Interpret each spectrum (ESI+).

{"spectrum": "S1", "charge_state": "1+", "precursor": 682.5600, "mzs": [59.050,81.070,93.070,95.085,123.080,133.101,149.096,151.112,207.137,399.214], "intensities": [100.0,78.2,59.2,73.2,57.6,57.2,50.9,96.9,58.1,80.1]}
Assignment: Fragments with one fitting formula: 95.085 C7H11+, 93.070 C7H9+, 81.070 C6H9+, 59.050 C3H7O+. Formula: undetermined. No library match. tR 7.3 min.

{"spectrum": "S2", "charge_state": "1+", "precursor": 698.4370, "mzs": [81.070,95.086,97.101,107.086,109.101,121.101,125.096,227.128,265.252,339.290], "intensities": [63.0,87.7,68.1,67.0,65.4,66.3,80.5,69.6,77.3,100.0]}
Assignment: Best ion formula, uncertain: C30H68NO14S+. This ion alone may not settle the call. Confidence 0.65. tR 5.1 min.
Peaks: m/z 339.290 C21H39O3+; m/z 265.252 C18H33O+; m/z 227.128 C12H19O4+; m/z 109.101 C8H13+; m/z 107.086 C8H11+; m/z 97.101 C7H13+; m/z 95.086 C7H11+; m/z 81.070 C6H9+

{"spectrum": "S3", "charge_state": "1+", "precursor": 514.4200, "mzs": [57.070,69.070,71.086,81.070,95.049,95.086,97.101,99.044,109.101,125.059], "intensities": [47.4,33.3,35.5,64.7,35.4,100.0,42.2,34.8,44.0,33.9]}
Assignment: Fragments with one fitting formula: 109.101 C8H13+, 97.101 C7H13+, 95.086 C7H11+, 81.070 C6H9+, 71.086 C5H11+, 69.070 C5H9+, 57.070 C4H9+. Formula: undetermined. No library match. tR 5.9 min.

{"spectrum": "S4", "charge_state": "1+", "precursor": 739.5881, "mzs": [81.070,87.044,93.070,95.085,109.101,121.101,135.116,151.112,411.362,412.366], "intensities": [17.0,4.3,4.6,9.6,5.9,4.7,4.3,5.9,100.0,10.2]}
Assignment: Formula candidates: C47H79O6+ (94% of fragment height). If right, neutral C47H78O6, [M+H]+. Under C47H79O6+: main product ions: 411.362 C29H47O+, 151.112 C10H15O+, 109.101 C8H13+, 95.085 C7H11+, 93.070 C7H9+, 87.044 C4H7O2+, 81.070 C6H9+. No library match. tR 7.3 min.

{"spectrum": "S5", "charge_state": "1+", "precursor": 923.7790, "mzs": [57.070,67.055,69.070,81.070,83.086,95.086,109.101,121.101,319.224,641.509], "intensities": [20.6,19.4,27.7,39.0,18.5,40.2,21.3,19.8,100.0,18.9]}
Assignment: Fragments with one fitting formula: 109.101 C8H13+, 95.086 C7H11+, 83.086 C6H11+, 81.070 C6H9+, 69.070 C5H9+, 67.055 C5H7+, 57.070 C4H9+. Formula: undetermined. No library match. tR 7.5 min.

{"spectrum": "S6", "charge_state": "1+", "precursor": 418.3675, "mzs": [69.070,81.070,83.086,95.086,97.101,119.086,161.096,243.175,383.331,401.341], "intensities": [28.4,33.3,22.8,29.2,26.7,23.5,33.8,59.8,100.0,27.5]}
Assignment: C27H48NO2+; most likely C27H44O2 as [M+NH4]+. No structure assigned. Confidence 0.76. tR 6.1 min.
Candidates for C27H44O2 [M+NH4]+, with the chance of each: 7-Oxocholesterol, CC(C)CCCC(C)C1CCC2C3C(=O)C=C4CC(O)CCC4(C)C3CCC12C: 7%; CCC(CCC(C)C1CCC2C1CCC1C3CCC(=O)C=C3C(O)CC12)C(C)C: 7%; CC(C)CCCC(C)C1CCC2C3CCC45OC4C(=O)CCC5(C)C3CCC12C: 6%; 5alpha-Cholestane-3,6-dione, CC(C)CCCC(C)C1CCC2C3CC(=O)C4CC(=O)CCC4(C)C3CCC12C: 4%; alfacalcidol, C=C1C(=CC=C2CCCC3(C)C2CCC3C(C)CCCC(C)C)CC(O)CC1O: 3%; something else: 73%
Peaks: m/z 401.341 C27H45O2+; m/z 383.331 C27H43O+; m/z 161.096 C11H13O+; m/z 119.086 C9H11+; m/z 97.101 C7H13+; m/z 95.086 C7H11+; m/z 83.086 C6H11+; m/z 81.070 C6H9+; m/z 69.070 C5H9+

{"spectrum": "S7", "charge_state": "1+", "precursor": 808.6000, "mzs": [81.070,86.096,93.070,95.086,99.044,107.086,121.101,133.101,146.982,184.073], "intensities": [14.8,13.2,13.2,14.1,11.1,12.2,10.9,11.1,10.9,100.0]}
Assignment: Fragments with one fitting formula: 107.086 C8H11+, 95.086 C7H11+, 93.070 C7H9+, 86.096 C5H12N+, 81.070 C6H9+. Formula: undetermined. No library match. tR 7.0 min.

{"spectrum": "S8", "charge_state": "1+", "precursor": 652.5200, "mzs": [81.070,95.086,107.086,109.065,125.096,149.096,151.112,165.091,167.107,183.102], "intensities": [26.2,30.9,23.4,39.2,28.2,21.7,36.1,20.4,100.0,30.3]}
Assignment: Fragments with one fitting formula: 151.112 C10H15O+, 107.086 C8H11+, 95.086 C7H11+, 81.070 C6H9+. Formula: undetermined. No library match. tR 6.8 min.

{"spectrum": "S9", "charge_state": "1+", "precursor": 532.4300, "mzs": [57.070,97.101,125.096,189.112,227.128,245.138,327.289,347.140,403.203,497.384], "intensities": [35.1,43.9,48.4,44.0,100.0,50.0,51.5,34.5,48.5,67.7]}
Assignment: Fragments with one fitting formula: 97.101 C7H13+, 57.070 C4H9+. Formula: undetermined. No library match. tR 5.9 min.

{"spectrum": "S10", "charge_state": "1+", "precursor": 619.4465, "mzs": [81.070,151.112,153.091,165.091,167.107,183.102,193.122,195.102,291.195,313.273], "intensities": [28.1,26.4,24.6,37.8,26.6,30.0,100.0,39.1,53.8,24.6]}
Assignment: Fragments with one fitting formula: 81.070 C6H9+. Formula candidates: C39H59N2O4+ (96% of fragment height). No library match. tR 6.5 min.

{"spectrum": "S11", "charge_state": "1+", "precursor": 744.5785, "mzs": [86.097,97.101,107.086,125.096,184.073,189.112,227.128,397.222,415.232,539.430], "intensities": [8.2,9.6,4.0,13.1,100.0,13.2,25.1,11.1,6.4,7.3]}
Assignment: Fragments with one fitting formula: 97.101 C7H13+, 86.097 C5H12N+. Formula: undetermined. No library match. tR 6.4 min.

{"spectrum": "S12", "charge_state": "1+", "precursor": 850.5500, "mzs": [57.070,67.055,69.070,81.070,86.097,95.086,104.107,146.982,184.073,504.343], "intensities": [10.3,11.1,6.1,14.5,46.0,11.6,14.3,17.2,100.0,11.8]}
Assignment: Fragments with one fitting formula: 104.107 C5H14NO+, 95.086 C7H11+, 86.097 C5H12N+, 81.070 C6H9+, 69.070 C5H9+, 67.055 C5H7+, 57.070 C4H9+. Formula: undetermined. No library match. tR 7.7 min.

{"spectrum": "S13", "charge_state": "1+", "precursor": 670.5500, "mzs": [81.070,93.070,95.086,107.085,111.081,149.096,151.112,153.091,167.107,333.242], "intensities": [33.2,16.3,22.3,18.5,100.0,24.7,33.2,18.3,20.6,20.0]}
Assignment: Fragments with one fitting formula: 107.085 C8H11+, 95.086 C7H11+, 93.070 C7H9+, 81.070 C6H9+. Formula: undetermined. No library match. tR 6.9 min.

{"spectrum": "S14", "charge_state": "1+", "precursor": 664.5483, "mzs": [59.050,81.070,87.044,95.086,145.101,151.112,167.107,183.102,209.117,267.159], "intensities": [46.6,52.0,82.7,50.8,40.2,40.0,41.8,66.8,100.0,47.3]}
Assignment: Best ion formula, uncertain: C40H74NO6+. Confidence 0.53. tR 7.1 min.
Peaks: m/z 267.159 C15H23O4+; m/z 209.117 C12H17O3+; m/z 183.102 C10H15O3+; m/z 167.107 C10H15O2+; m/z 151.112 C10H15O+; m/z 145.101 C11H13+; m/z 95.086 C7H11+; m/z 87.044 C4H7O2+; m/z 81.070 C6H9+; m/z 59.050 C3H7O+

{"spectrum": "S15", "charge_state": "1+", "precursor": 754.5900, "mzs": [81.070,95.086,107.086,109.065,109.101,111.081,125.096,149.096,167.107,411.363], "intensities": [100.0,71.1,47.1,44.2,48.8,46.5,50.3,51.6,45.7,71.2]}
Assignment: Fragments with one fitting formula: 111.081 C7H11O+, 109.101 C8H13+, 109.065 C7H9O+, 107.086 C8H11+, 95.086 C7H11+, 81.070 C6H9+. Formula candidates: C47H81NO4P+ (100% of fragment height). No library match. tR 7.0 min.

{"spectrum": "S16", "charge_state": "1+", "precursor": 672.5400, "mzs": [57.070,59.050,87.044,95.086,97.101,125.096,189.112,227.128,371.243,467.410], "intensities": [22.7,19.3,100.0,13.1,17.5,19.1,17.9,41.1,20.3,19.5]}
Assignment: Formula candidates: C38H74NO8+ (96% of fragment height). If right, neutral C38H73NO8, [M+H]+. Under C38H74NO8+: fragment formulas: 467.410 C29H55O4+, 371.243 C20H35O6+, 227.128 C12H19O4+, 189.112 C9H17O4+, 97.101 C7H13+, 95.086 C7H11+, 87.044 C4H7O2+, 59.050 C3H7O+, 57.070 C4H9+. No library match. tR 7.1 min.

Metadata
Source: Homo sapiens
Mass spectrometer: Q Exactive
Preparation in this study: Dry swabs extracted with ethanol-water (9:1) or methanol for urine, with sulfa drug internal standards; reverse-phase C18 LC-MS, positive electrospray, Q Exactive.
Method: C18 positive ESI, Q Exactive
Material: vagina
Extract: ethanol-water (9:1)
Clinical group: healthy
Project: Amerindians UrbanizationGradient
